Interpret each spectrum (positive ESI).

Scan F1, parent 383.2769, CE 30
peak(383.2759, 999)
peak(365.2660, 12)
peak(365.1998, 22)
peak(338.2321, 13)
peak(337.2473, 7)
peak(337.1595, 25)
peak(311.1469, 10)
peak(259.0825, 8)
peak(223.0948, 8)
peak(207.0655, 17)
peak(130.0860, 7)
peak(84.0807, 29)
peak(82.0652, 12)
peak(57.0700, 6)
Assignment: Mass differences fit H2O to 365.2660. Small ions: 130.0860 C6H12NO2+, 84.0807 C5H10N+, 82.0652 C5H8N+, 57.0700 C4H9+. The spectrum may be mixed. Eluted at 3.4 min.

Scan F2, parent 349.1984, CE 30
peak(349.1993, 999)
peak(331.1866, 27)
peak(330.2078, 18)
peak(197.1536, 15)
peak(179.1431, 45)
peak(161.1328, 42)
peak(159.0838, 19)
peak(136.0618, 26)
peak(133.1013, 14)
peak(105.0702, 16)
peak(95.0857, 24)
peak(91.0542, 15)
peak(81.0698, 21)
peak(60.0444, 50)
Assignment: Small ions: 161.1328 C12H17+, 136.0618 C5H6N5+, 133.1013 C10H13+, 105.0702 C8H9+, 95.0857 C7H11+, 91.0542 C7H7+, 81.0698 C6H9+, 60.0444 C2H6NO+. Eluted at 3.5 min.

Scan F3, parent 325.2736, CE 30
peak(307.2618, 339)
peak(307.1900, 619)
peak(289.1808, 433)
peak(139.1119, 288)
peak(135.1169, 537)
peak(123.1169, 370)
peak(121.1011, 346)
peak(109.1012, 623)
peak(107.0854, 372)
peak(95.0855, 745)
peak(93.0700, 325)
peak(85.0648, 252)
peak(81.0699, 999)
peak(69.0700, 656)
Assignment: Small ions: 139.1119 C9H15O+, 135.1169 C10H15+, 123.1169 C9H15+, 121.1011 C9H13+, 109.1012 C8H13+, 107.0854 C8H11+, 95.0855 C7H11+, 93.0700 C7H9+, 85.0648 C5H9O+, 81.0699 C6H9+, 69.0700 C5H9+. The spectrum may be mixed. Eluted at 3.5 min.

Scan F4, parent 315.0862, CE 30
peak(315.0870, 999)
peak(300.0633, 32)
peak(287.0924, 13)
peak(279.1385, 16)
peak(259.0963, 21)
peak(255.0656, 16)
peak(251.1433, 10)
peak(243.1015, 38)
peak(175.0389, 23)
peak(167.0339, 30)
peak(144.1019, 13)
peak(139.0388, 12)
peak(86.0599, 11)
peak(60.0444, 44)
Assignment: Likely formula C17H14O6 ([M+H]+, ion C17H15O6+). (p = 0.97). Eluted at 3.6 min.
Assigned peaks: 139.0388 C7H7O3+; 167.0339 C8H7O4+; 175.0389 C10H7O3+; 243.1015 C15H15O3+ (C2O3 lost); 255.0656 C15H11O4+ (C2H4O2 lost); 259.0963 C15H15O4+ (C2O2 lost); 287.0924 C16H15O5+ (CO lost); 300.0633 C16H12O6+•; 315.0870 C17H15O6+ precursor

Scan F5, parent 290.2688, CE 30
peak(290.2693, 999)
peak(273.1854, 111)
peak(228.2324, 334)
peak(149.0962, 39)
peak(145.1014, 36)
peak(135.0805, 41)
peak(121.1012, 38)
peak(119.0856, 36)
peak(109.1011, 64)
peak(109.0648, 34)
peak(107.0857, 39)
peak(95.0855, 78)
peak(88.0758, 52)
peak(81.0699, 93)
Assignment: Likely formula C16H35NO3 ([M+H]+, ion C16H36NO3+). (p = 0.70). Eluted at 3.5 min.
Candidates for C16H35NO3 [M+H]+, with the chance of each: 2-[decyl-[2-(2-hydroxyethoxy)ethyl]amino]ethanol, CCCCCCCCCCN(CCO)CCOCCO, p=0.49; something else, p=0.51
Assigned peaks: 81.0699 C6H9+; 88.0758 C4H10NO+; 95.0855 C7H11+; 107.0857 C8H11+; 109.0648 C7H9O+; 109.1011 C8H13+; 119.0856 C9H11+; 121.1012 C9H13+; 228.2324 C14H30NO+ (C2H6O2 lost); 290.2693 C16H36NO3+ precursor

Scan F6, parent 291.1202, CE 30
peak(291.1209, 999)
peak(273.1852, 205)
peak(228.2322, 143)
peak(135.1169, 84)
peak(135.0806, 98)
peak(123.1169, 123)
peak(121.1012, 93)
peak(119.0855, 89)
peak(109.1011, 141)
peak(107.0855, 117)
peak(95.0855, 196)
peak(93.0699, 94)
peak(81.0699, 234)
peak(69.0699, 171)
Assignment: Likely formula C14H20O5 ([M+Na]+, ion C14H20NaO5+). (p = 0.78) The spectrum may be mixed. Eluted at 3.6 min.
Assigned peaks: 69.0699 C5H9+; 81.0699 C6H9+; 93.0699 C7H9+; 95.0855 C7H11+; 107.0855 C8H11+; 109.1011 C8H13+; 119.0855 C9H11+; 121.1012 C9H13+; 123.1169 C9H15+; 135.0806 C9H11O+; 135.1169 C10H15+; 291.1209 C14H20NaO5+ precursor

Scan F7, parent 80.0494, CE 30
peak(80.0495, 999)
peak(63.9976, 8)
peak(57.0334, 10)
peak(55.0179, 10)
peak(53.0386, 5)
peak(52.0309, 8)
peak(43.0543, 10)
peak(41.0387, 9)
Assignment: Best ion formula, uncertain: C5H6N+. Eluted at 3.5 min.

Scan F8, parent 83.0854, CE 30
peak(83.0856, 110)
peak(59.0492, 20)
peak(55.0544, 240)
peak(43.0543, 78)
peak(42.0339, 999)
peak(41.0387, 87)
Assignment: Ion formula C6H11+; adduct and structure open. Much of the strong signal is not assigned to this ion. The spectrum may be mixed. Eluted at 3.5 min.

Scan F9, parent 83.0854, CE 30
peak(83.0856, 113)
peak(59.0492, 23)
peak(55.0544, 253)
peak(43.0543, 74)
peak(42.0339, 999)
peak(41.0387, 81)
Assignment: Ion formula C6H11+; adduct and structure open. Much of the strong signal is not assigned to this ion. Eluted at 3.6 min.

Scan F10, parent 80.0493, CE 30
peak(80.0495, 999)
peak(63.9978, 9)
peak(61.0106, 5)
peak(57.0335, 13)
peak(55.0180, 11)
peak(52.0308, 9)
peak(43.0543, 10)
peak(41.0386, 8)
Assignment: Best ion formula, uncertain: C5H6N+. Eluted at 3.4 min.

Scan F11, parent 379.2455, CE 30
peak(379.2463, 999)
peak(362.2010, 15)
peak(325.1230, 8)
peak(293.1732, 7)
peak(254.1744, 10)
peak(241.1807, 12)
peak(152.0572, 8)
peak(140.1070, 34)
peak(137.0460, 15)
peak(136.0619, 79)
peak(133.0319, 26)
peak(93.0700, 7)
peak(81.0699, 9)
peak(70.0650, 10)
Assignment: Small ions: 140.1070 C8H14NO+, 137.0460 C5H5N4O+, 136.0619 C5H6N5+, 93.0700 C7H9+, 81.0699 C6H9+, 70.0650 C4H8N+. Eluted at 3.4 min.

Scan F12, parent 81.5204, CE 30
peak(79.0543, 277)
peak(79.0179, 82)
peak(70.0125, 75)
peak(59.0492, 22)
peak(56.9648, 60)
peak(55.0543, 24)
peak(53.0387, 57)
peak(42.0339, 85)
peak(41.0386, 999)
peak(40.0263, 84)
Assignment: No annotation. The spectrum may be mixed. Eluted at 3.5 min.

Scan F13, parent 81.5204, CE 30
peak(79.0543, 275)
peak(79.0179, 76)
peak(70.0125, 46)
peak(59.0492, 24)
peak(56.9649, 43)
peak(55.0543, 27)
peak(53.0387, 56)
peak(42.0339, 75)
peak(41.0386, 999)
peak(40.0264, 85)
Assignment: Not annotated. The spectrum may be mixed. Eluted at 3.6 min.

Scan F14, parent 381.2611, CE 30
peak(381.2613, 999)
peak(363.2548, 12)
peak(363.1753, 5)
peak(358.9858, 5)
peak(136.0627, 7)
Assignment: Best ion formula, uncertain: C20H38NaO5+. A better scan would help confirm this. Eluted at 3.4 min.

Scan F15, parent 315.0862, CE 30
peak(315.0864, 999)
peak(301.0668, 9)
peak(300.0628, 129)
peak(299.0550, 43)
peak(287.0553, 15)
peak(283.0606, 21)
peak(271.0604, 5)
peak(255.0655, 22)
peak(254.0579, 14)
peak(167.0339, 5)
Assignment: [M+H]+ of C17H14O6; probably Odoratin, COc1ccc(-c2coc3cc(O)c(OC)cc3c2=O)cc1O or a near isomer. (p = 0.87). Eluted at 3.4 min.
Candidates for C17H14O6 [M+H]+, with the chance of each: 7,3'-Di-O-methylorobol, COc1cc(O)c2c(=O)c(-c3ccc(O)c(OC)c3)coc2c1, p=0.21; Odoratin, COc1ccc(-c2coc3cc(O)c(OC)cc3c2=O)cc1O, p=0.08; something else, p=0.71
Assigned peaks: 167.0339 C8H7O4+; 254.0579 C15H10O4+•; 255.0655 C15H11O4+ (C2H4O2 lost); 283.0606 C16H11O5+ (CH4O lost); 287.0553 C15H11O6+ (C2H4 lost); 299.0550 C16H11O6+ (CH4 lost); 300.0628 C16H12O6+•; 315.0864 C17H15O6+ precursor

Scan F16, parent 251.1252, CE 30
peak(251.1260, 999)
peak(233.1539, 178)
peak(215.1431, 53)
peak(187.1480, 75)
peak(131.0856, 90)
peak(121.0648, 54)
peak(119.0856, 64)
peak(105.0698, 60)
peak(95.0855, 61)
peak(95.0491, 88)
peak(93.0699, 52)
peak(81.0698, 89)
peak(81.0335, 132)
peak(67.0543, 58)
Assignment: Small ions: 95.0855 C7H11+, 95.0491 C6H7O+, 93.0699 C7H9+, 81.0698 C6H9+, 81.0335 C5H5O+, 67.0543 C5H7+. Eluted at 3.4 min.

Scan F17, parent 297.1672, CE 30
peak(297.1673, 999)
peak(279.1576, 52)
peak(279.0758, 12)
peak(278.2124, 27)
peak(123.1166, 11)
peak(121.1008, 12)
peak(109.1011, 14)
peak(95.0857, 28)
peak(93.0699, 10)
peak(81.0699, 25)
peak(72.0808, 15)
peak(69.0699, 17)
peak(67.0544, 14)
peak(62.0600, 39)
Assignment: Mass differences fit H2O to 279.1576. Small ions: 123.1166 C9H15+, 121.1008 C9H13+, 109.1011 C8H13+, 95.0857 C7H11+, 93.0699 C7H9+, 81.0699 C6H9+, 72.0808 C4H10N+, 69.0699 C5H9+, 67.0544 C5H7+, 62.0600 C2H8NO+. Eluted at 3.4 min.

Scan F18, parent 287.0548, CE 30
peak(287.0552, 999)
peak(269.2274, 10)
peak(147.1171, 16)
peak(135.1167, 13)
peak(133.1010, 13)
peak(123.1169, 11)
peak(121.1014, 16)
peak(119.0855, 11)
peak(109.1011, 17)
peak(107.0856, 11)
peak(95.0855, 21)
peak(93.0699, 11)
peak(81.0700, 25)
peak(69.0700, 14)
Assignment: Ion formula C15H11O6+; adduct and structure open. A better scan would help confirm this. Eluted at 3.6 min.

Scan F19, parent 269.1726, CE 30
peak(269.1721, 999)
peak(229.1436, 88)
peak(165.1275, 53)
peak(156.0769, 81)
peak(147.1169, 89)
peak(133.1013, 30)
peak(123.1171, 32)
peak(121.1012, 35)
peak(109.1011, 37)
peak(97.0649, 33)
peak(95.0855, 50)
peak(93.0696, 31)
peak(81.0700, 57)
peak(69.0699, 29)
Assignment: Small ions: 156.0769 C6H10N3O2+, 93.0696 C7H9+, 69.0699 C5H9+. Eluted at 3.6 min.

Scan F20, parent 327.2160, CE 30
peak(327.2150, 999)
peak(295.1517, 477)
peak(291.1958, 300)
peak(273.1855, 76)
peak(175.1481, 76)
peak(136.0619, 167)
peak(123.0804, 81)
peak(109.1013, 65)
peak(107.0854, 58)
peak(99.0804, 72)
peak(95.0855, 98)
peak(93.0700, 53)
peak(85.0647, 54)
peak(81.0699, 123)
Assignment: Likely formula C18H30O5 ([M+H]+, ion C18H31O5+). A better scan would help confirm this. (p = 0.74). Eluted at 3.5 min.
Assigned peaks: 81.0699 C6H9+; 85.0647 C5H9O+; 93.0700 C7H9+; 95.0855 C7H11+; 99.0804 C6H11O+; 107.0854 C8H11+; 109.1013 C8H13+; 123.0804 C8H11O+; 175.1481 C13H19+; 273.1855 C18H25O2+ (3 H2O lost); 291.1958 C18H27O3+ (2 H2O lost); 327.2150 C18H31O5+ precursor

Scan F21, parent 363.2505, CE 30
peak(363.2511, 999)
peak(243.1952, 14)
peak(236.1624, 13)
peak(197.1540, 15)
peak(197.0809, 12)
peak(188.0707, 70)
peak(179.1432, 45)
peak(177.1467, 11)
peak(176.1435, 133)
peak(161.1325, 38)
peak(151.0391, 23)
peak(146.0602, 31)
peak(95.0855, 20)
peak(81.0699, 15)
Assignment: Best ion formula, uncertain: C20H36NaO4+. This ion alone may not settle the call. Eluted at 3.6 min.

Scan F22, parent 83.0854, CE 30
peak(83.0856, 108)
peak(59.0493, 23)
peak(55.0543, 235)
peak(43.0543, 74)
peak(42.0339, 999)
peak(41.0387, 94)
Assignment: Ion formula C6H11+; adduct and structure open. Much of the strong signal is not assigned to this ion. Eluted at 3.4 min.

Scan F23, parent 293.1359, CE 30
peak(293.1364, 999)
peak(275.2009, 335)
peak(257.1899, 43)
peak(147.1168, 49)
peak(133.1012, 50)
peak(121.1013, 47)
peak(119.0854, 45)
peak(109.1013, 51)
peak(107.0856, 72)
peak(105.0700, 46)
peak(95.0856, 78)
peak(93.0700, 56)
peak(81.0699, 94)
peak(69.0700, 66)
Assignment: Best ion formula, uncertain: C14H22NaO5+. The call may need more than this one scan. (p = 0.64). Eluted at 3.6 min.
Assigned peaks: 69.0700 C5H9+; 81.0699 C6H9+; 93.0700 C7H9+; 95.0856 C7H11+; 105.0700 C8H9+; 107.0856 C8H11+; 109.1013 C8H13+; 119.0854 C9H11+; 121.1013 C9H13+; 133.1012 C10H13+; 147.1168 C11H15+; 293.1364 C14H22NaO5+ precursor

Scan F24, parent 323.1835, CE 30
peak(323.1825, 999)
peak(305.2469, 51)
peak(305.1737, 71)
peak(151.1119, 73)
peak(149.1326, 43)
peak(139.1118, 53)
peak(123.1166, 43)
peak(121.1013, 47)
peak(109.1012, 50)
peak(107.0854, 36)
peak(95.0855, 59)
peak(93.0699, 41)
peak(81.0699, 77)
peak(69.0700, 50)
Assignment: Likely formula C16H28O5 ([M+Na]+, ion C16H28NaO5+). (p = 0.77). Eluted at 3.5 min.
Assigned peaks: 69.0700 C5H9+; 81.0699 C6H9+; 93.0699 C7H9+; 95.0855 C7H11+; 107.0854 C8H11+; 109.1012 C8H13+; 121.1013 C9H13+; 123.1166 C9H15+; 139.1118 C9H15O+; 149.1326 C11H17+; 151.1119 C10H15O+; 323.1825 C16H28NaO5+ precursor

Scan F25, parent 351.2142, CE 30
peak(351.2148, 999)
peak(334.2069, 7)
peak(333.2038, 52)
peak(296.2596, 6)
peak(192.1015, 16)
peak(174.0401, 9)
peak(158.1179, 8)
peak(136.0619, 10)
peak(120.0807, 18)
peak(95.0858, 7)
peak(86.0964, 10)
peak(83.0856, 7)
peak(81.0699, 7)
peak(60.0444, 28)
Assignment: Mass differences fit H2O to 333.2038. Ranked ion formulas (unconfirmed): C16H27N6O3+, score 0.73. Top candidate: [M+H]+ of C16H26N6O3. If C16H27N6O3+: assigned ions: 333.2038 C16H25N6O2+, 192.1015 C11H14NO2+, 158.1179 C8H16NO2+, 136.0619 C5H6N5+, 120.0807 C8H10N+, 95.0858 C7H11+, 86.0964 C5H12N+, 83.0856 C6H11+, 81.0699 C6H9+, 60.0444 C2H6NO+. Eluted at 3.5 min.

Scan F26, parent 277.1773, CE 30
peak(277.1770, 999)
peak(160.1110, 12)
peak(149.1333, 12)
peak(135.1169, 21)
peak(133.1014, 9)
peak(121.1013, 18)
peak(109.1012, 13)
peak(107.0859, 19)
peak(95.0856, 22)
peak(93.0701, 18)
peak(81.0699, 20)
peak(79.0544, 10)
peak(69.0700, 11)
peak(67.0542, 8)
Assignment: Best ion formula, uncertain: C15H26NaO3+. (p = 0.74). Eluted at 3.5 min.
Assigned peaks: 67.0542 C5H7+; 69.0700 C5H9+; 79.0544 C6H7+; 81.0699 C6H9+; 93.0701 C7H9+; 95.0856 C7H11+; 107.0859 C8H11+; 109.1012 C8H13+; 121.1013 C9H13+; 133.1014 C10H13+; 135.1169 C10H15+; 149.1333 C11H17+; 277.1770 C15H26NaO3+ precursor

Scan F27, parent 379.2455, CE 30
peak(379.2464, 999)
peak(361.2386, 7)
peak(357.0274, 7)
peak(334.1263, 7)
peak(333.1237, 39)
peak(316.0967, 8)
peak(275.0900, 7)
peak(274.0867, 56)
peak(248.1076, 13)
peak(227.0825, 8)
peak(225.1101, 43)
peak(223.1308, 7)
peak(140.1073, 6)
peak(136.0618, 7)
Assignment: Small ions: 140.1073 C8H14NO+, 136.0618 C5H6N5+. Eluted at 3.6 min.

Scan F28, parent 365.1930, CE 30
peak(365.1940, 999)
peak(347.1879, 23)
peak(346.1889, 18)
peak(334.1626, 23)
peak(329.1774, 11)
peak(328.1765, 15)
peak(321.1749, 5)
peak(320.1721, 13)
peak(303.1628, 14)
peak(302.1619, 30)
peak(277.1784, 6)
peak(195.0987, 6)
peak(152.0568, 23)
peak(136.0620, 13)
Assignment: Best ion formula, uncertain: C18H30NaO6+. This ion alone may not settle the call. Eluted at 3.4 min.

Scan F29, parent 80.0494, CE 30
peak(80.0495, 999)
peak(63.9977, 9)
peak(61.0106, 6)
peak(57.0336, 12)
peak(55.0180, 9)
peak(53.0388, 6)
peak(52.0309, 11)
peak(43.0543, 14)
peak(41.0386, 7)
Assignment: Best ion formula, uncertain: C5H6N+. Eluted at 3.6 min.

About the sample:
Sample origin: Medicago sativa (alfalfa silage)
MS platform: Thermo Orbitrap Exploris 120
Treatment: Lactiplantibacillus plantarum BX62 inoculation
Material: alfalfa silage
Method: positive mode
Run details: chromatography: Reversed phase; Phenomenex Kinetex HILIC (50 x 2.1 mm, 2.6 μm); factor: BX62 inoculation
Data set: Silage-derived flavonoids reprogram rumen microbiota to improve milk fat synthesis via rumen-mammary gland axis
